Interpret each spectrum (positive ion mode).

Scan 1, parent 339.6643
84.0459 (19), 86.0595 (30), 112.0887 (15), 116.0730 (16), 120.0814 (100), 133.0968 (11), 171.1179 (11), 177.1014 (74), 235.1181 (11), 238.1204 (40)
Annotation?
By mass alone: 120.0814 C8H10N+, 86.0595 C4H8NO+. RT 1.0 min.

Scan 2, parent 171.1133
86.0958 (21, C5H12N+ (loss of C3H3NO2)), 87.0536 (3), 97.0659 (4), 114.0899 (15, C6H12NO+ (loss of C2H3NO)), 143.1178 (5, C7H15N2O+ (loss of CO)), 148.0050 (1), 148.0270 (3), 155.1124 (3), 171.1135 (100, precursor)
What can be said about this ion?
Ion C8H15N2O2+, likely [M+H]+ of C8H14N2O2; structure open. RT 1.0 min.
Chance of each structure for C8H14N2O2 [M+H]+: 5-butyl-3-methylimidazolidine-2,4-dione, CCCCC1NC(=O)N(C)C1=O: 0.23 | 3-methyl-5-(2-methylpropyl)imidazolidine-2,4-dione, CC(C)CC1NC(=O)N(C)C1=O: 0.04 | 5-ethyl-3,5-dimethyl-1,3-diazinane-2,4-dione, CCC1(C)CNC(=O)N(C)C1=O: 0.04 | other: 0.69

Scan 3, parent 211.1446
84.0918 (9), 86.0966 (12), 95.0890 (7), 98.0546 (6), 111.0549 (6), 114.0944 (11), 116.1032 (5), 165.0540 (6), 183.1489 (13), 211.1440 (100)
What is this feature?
The ion is C11H19N2O2+. RT 1.0 min.

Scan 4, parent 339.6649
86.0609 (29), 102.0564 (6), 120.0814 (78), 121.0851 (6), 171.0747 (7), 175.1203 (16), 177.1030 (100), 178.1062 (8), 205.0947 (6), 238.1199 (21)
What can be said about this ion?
By mass alone: 120.0814 C8H10N+, 86.0609 C4H8NO+. RT 1.1 min.

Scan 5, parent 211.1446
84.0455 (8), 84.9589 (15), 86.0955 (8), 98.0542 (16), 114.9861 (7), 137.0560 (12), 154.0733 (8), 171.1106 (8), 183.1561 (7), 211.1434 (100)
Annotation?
The ion is C11H19N2O2+. This scan alone may not settle the call. RT 1.1 min.

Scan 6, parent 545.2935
86.0615 (25), 119.0826 (28), 143.0808 (19, C6H11N2O2+), 215.1403 (93, C13H17N3+•), 230.1152 (100), 303.1729 (20), 316.1881 (43), 331.1601 (46, C13H23N4O6+), 375.1495 (68, C14H23N4O8+), 527.2746 (22)
What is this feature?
Ion C23H41N6O9+, likely [M+H]+ of C23H40N6O9; structure open. RT 1.1 min.

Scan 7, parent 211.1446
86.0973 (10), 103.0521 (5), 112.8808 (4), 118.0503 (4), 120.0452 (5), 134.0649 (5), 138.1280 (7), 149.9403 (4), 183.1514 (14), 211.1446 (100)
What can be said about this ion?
Ion C11H19N2O2+, likely [M+H]+ of C11H18N2O2; structure open. RT 1.1 min.

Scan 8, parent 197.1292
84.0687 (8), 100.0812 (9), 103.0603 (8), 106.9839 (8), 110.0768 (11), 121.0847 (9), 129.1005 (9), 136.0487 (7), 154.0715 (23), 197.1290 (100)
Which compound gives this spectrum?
The ion is C10H17N2O2+. This scan alone may not settle the call. RT 1.1 min.

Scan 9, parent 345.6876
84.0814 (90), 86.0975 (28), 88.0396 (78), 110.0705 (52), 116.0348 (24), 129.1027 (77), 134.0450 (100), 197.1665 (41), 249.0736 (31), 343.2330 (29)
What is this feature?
By mass alone: 129.1027 C6H13N2O+, 88.0396 C3H6NO2+, 84.0814 C5H10N+. RT 1.1 min.

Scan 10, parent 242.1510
84.0471 (28), 86.0958 (58, C5H12N+), 120.0800 (21, C8H10N+), 141.0695 (20), 169.0955 (14, C8H13N2O2+ (loss of C3H7NO)), 197.1296 (66), 198.1449 (12), 199.0895 (11), 225.1228 (100, C11H17N2O3+ (loss of NH3)), 226.1349 (41)
What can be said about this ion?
Ion C11H20N3O3+, likely [M+H]+ of C11H19N3O3; structure open. This scan alone may not settle the call. RT 1.1 min.
Chance of each structure for C11H19N3O3 [M+H]+: CCC(C)C(NC(=O)C1CCC(=O)N1)C(N)=O (in silico): 0.08 | CC(C)CC(NC(=O)C1CCC(=O)N1)C(N)=O: 0.06 | CC(C)CC1NC(=O)C(CCC(N)=O)NC1=O: 0.04 | CCCCC(NC(=O)C1CCC(=O)N1)C(N)=O: 0.03 | other: 0.79

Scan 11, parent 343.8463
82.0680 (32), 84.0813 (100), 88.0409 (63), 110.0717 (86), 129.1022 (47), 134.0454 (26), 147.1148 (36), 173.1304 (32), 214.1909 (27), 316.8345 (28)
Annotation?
Neutral losses: HCN to 316.8345. By mass alone: 84.0813 C5H10N+. RT 1.1 min.

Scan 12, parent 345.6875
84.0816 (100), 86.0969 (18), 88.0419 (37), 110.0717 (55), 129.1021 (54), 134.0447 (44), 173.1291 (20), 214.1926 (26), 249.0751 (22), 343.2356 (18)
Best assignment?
By mass alone: 86.0969 C5H12N+, 84.0816 C5H10N+. RT 1.1 min.

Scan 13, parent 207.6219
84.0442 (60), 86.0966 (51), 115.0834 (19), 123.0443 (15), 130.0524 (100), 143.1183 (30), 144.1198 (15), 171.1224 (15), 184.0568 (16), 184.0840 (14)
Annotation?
Unassigned. RT 1.1 min.

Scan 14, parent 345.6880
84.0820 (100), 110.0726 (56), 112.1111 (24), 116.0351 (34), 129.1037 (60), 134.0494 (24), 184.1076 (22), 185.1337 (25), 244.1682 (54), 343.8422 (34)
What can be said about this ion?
By mass alone: 112.1111 C7H14N+. RT 1.1 min.

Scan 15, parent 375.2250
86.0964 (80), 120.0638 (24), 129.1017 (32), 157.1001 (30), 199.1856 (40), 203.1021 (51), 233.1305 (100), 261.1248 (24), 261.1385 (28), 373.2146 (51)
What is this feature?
The ion is C16H31N4O6+. This scan alone may not settle the call. RT 1.2 min.

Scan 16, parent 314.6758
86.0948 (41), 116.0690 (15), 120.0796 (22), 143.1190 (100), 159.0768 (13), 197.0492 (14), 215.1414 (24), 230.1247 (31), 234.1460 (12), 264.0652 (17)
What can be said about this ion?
Unknown. RT 1.2 min.

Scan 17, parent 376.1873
86.0971 (5, C5H12N+), 116.0707 (22, C5H10NO2+), 136.0767 (18), 233.1291 (100, C13H17N2O2+), 234.1302 (9), 261.1241 (44, C14H17N2O3+), 262.1256 (6), 279.1328 (26, C14H19N2O4+ (loss of C5H7NO)), 280.1363 (4), 376.1903 (10)
Which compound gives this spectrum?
[M+H]+ of C19H25N3O5; probably Pro-Tyr-Pro, O=C(NC(Cc1ccc(O)cc1)C(=O)N1CCCC1C(=O)O)C1CCCN1 or a near isomer. RT 1.2 min.
Chance of each structure for C19H25N3O5 [M+H]+: Pro-Tyr-Pro, O=C(NC(Cc1ccc(O)cc1)C(=O)N1CCCC1C(=O)O)C1CCCN1: 0.74 | other: 0.26

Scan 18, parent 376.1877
116.0713 (23, C5H10NO2+), 136.0771 (17), 233.1290 (100, C13H17N2O2+), 234.1319 (11), 261.1243 (57, C14H17N2O3+), 262.1302 (7), 279.1342 (21, C14H19N2O4+ (loss of C5H7NO)), 376.1860 (10, precursor)
Identity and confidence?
[M+H]+ of C19H25N3O5; probably Pro-Tyr-Pro, O=C(NC(Cc1ccc(O)cc1)C(=O)N1CCCC1C(=O)O)C1CCCN1 or a near isomer. RT 1.2 min.
Chance of each structure for C19H25N3O5 [M+H]+: Pro-Tyr-Pro, O=C(NC(Cc1ccc(O)cc1)C(=O)N1CCCC1C(=O)O)C1CCCN1: 0.74 | other: 0.26

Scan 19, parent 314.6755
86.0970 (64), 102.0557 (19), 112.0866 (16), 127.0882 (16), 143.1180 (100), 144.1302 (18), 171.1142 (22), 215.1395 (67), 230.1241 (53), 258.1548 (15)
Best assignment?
By mass alone: 102.0557 C4H8NO2+, 86.0970 C5H12N+. RT 1.2 min.

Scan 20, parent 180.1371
84.0807 (100, C5H10N+ (loss of C6H8O)), 84.9634 (8), 86.0954 (10, C5H12N+ (loss of C6H6O)), 91.0547 (11, C7H7+ (loss of C4H11NO)), 129.1027 (47), 132.0950 (11), 135.0456 (8), 147.1119 (10), 153.1351 (12), 180.1373 (16, precursor)
Annotation?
Best ion formula, uncertain: C11H18NO+. This scan alone may not settle the call. RT 1.2 min.

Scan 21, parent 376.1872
86.0966 (16, C5H12N+), 102.0535 (12, C4H8NO2+), 116.0708 (32, C5H10NO2+), 136.0769 (59), 177.1008 (8, C10H13N2O+), 233.1287 (100, C13H17N2O2+), 234.1341 (34), 261.1216 (65, C14H17N2O3+), 279.1343 (41, C14H19N2O4+ (loss of C5H7NO)), 313.1030 (13)
Best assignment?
[M+H]+ of C19H25N3O5; a weak lead is Pro-Tyr-Pro, O=C(NC(Cc1ccc(O)cc1)C(=O)N1CCCC1C(=O)O)C1CCCN1 or something close to it. RT 1.2 min.
Chance of each structure for C19H25N3O5 [M+H]+: Pro-Tyr-Pro, O=C(NC(Cc1ccc(O)cc1)C(=O)N1CCCC1C(=O)O)C1CCCN1: 0.68 | other: 0.32

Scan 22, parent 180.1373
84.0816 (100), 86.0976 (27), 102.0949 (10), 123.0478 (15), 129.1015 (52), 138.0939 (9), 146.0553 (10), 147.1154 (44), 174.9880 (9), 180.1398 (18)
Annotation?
Best ion formula, uncertain: C11H18NO+. This scan alone may not settle the call. RT 1.2 min.

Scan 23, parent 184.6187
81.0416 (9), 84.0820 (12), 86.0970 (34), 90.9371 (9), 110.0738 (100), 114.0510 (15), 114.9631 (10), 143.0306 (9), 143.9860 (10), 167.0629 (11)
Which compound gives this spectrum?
Unknown. RT 1.2 min.

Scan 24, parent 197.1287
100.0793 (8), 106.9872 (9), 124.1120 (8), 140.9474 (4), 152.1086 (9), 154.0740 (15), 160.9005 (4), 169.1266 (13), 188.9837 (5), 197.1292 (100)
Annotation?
Best ion formula, uncertain: C10H17N2O2+. RT 1.3 min.

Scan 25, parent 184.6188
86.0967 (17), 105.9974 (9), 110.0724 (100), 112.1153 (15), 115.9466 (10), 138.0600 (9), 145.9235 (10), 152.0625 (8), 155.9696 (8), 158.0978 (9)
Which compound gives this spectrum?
Unknown. RT 1.3 min.

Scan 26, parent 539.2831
127.0872 (69, C6H11N2O+), 155.0807 (25, C7H11N2O2+), 215.1379 (10, C10H19N2O3+), 250.1152 (8), 325.1523 (20, C16H23NO6+•), 385.2059 (25), 451.4928 (10), 510.5068 (9), 521.2569 (10), 539.2795 (100, precursor)
What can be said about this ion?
Ion C24H39N6O8+, likely [M+H]+ of C24H38N6O8; structure open. Class: Polypeptides. This scan alone may not settle the call. RT 1.3 min.
Chance of each structure for C24H38N6O8 [M+H]+: CC(C)C(NC(=O)C1CCCN1C(=O)CNC(=O)C1CC(O)CN1C(=O)C1CCCN1C(=O)CN)C(=O)O (in silico): 0.18 | other: 0.82

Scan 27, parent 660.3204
86.0604 (16, C4H8NO+), 86.0974 (11, C5H12N+), 143.0832 (22), 143.1188 (12), 171.0766 (46, C7H11N2O3+), 373.2088 (99), 374.2155 (16), 571.2753 (47), 572.2746 (11, C24H40N6O10+•), 660.3175 (100, precursor)
Best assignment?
Best ion formula, uncertain: C27H46N7O12+. RT 1.3 min.

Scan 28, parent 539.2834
127.0860 (41, C6H11N2O+), 155.0831 (30), 171.0791 (9, C12H11O+), 215.1387 (17, C10H19N2O3+), 268.1281 (10, C12H18N3O4+), 325.1470 (6, C9H21N6O7+), 385.2096 (29), 482.2741 (7, C23H38N4O7+•), 521.2677 (7, C24H37N6O7+ (loss of H2O)), 539.2827 (100, precursor)
Annotation?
Ion C24H39N6O8+, likely [M+H]+ of C24H38N6O8; structure open. Class: Polypeptides. RT 1.3 min.
Chance of each structure for C24H38N6O8 [M+H]+: CC(C)C(NC(=O)C1CCCN1C(=O)CNC(=O)C1CC(O)CN1C(=O)C1CCCN1C(=O)CN)C(=O)O (in silico): 0.20 | other: 0.80

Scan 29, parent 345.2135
86.0967 (61, C5H12N+), 110.0705 (36, C5H8N3+), 143.1179 (100, C7H15N2O+), 175.0881 (19), 175.1081 (77, C7H15N2O3+), 189.1245 (26, C11H15N3+•), 199.1833 (51), 227.1769 (25), 244.1622 (35), 270.1787 (27, C13H24N3O3+ (loss of C2H5NO2))
What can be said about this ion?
Best ion formula, uncertain: C15H29N4O5+. This scan alone may not settle the call. RT 1.3 min.

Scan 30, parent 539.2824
127.0878 (39), 155.0820 (25, C7H11N2O2+), 215.1391 (17, C10H19N2O3+), 268.1280 (4, C12H18N3O4+), 272.1579 (4), 325.1538 (6), 385.2106 (17, C22H29N2O4+), 482.2567 (9, C22H36N5O7+ (loss of C2H3NO)), 521.2756 (4), 539.2820 (100, precursor)
Identity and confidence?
Ion C24H39N6O8+, likely [M+H]+ of C24H38N6O8; structure open. Class: Polypeptides. RT 1.3 min.
Chance of each structure for C24H38N6O8 [M+H]+: CC(C)C(NC(=O)C1CCCN1C(=O)CNC(=O)C1CC(O)CN1C(=O)C1CCCN1C(=O)CN)C(=O)O (in silico): 0.20 | other: 0.80

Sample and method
Source given for the study: Homo sapiens
Instrument: maXis
Study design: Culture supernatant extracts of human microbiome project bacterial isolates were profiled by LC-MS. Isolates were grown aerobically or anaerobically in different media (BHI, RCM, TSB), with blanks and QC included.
Medium: brain heart infusion broth
Setting: aerobic
Extract: SPE, 100% methanol elution
Method: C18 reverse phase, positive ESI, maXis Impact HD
Strain: Proteus mirabilis WGLW6
Material: culture supernatant
Project: HMP cultures full set
Tags: bacteria, cultures, gut
MassIVE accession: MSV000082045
